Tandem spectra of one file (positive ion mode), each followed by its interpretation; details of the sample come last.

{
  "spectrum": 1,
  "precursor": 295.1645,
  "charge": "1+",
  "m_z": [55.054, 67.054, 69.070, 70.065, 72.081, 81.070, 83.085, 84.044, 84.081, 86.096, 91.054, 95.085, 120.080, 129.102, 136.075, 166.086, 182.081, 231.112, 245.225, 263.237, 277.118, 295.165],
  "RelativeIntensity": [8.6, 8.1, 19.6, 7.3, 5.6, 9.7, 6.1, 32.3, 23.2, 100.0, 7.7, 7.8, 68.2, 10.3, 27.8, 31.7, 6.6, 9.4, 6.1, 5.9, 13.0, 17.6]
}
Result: Likely formula C15H22N2O4 ([M+H]+, ion C15H23N2O4+). (p = 0.94). tR 1.3 min.
Possible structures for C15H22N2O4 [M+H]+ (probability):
  H-Leu-Tyr-OH, CC(C)CC(N)C(=O)NC(Cc1ccc(O)cc1)C(=O)O, p=0.19
  Ile-Tyr, CCC(C)C(N)C(=O)NC(Cc1ccc(O)cc1)C(=O)O, p=0.06
  none of these, p=0.75

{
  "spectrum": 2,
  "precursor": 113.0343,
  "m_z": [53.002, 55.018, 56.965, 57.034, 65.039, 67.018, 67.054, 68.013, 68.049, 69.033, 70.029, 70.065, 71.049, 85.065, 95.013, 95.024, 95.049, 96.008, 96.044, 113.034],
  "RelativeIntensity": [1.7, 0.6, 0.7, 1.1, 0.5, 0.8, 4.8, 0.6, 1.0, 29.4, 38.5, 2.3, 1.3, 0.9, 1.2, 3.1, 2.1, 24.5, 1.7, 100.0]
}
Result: Tentatively Uracil, O=c1cc[nH]c(=O)[nH]1 or a related isomer (C4H4N2O2, [M+H]+). (p = 0.58). tR 1.3 min.
Possible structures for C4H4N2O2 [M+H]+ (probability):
  Uracil, O=c1cc[nH]c(=O)[nH]1, p=0.40
  none of these, p=0.60

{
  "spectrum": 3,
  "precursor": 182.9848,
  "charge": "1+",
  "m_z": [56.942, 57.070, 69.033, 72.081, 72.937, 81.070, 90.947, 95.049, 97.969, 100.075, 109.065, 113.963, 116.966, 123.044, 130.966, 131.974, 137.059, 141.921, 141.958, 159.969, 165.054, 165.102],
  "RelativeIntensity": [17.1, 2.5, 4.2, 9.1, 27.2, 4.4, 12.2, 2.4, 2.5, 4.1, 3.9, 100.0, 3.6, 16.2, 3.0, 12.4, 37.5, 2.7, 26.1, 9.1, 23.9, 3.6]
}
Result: Likely inorganic or metal-containing ion. (p = 0.80). tR 1.5 min.

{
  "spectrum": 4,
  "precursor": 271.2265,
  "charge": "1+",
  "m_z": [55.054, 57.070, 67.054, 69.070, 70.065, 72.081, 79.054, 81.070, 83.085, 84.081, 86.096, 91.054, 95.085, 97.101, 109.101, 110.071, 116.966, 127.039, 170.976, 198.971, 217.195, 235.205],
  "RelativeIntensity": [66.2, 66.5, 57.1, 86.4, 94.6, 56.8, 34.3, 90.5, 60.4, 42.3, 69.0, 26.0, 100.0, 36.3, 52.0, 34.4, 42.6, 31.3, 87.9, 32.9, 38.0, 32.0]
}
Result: Neutral losses: 2 H2O to 235.205, 3 H2O to 217.195. Fragments with one fitting formula: 95.085 C7H11+, 81.070 C6H9+, 70.065 C4H8N+. Possible markers: 70.065 (proline immonium). tR 1.4 min.

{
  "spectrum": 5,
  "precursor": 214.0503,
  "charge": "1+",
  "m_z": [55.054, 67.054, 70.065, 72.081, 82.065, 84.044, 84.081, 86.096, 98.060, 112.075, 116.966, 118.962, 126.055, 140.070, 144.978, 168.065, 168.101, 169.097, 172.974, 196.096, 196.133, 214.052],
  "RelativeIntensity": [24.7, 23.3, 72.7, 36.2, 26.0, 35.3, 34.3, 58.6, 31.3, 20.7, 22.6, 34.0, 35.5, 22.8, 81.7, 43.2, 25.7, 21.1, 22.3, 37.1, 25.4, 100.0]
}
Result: The ion is C7H13NNaO3S+. Another ion of the same compound would help confirm this. (p = 0.98). tR 1.5 min.

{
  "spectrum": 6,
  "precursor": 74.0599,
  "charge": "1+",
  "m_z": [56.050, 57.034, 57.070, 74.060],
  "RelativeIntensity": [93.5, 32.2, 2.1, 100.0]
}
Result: [M+H]+ of C3H7NO; best candidate, uncertain: Aminoacetone, CC(=O)CN. (p = 0.52). tR 1.4 min.
Possible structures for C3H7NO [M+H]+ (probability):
  Aminoacetone, CC(=O)CN, p=0.52
  none of these, p=0.48

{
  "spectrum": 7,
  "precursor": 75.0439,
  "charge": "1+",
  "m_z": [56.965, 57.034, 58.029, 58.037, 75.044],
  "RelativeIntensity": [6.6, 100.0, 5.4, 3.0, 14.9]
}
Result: Likely formula C3H6O2 ([M+H]+, ion C3H7O2+). (p = 0.98). tR 1.4 min.
Possible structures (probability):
  propionate, CCC(=O)O as [M+H]+, p=0.21
  Reuterin, O=CCCO as [M+H]+, p=0.13
  Hydroxyacetone, CC(=O)CO as [M+H]+, p=0.11
  Glycerol, OCC(O)CO as [M+H-H2O]+, p=0.05
  none of these, p=0.50

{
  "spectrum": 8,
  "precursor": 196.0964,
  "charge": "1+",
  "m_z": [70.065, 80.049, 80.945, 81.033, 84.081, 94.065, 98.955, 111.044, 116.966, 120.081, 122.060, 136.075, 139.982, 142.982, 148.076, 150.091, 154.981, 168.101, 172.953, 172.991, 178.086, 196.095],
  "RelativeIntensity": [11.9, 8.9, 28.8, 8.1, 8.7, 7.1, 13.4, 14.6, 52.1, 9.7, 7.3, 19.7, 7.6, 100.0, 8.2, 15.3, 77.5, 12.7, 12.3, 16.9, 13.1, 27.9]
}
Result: The ion is C10H14NO3+. Much of the strong signal is not assigned to this ion. tR 1.4 min.

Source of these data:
Source: Mus musculus
Acquired on: Q Exactive
Study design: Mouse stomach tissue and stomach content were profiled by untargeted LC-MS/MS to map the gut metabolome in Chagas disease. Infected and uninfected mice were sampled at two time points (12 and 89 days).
Run details: time: 12 days; material: stomach tissue; health: Chagas disease (infected); method: C8 reverse phase, positive ESI, Q Exactive Plus, ddMS2; stomach position: right
Data set: Mice GIMap Stomach Positive
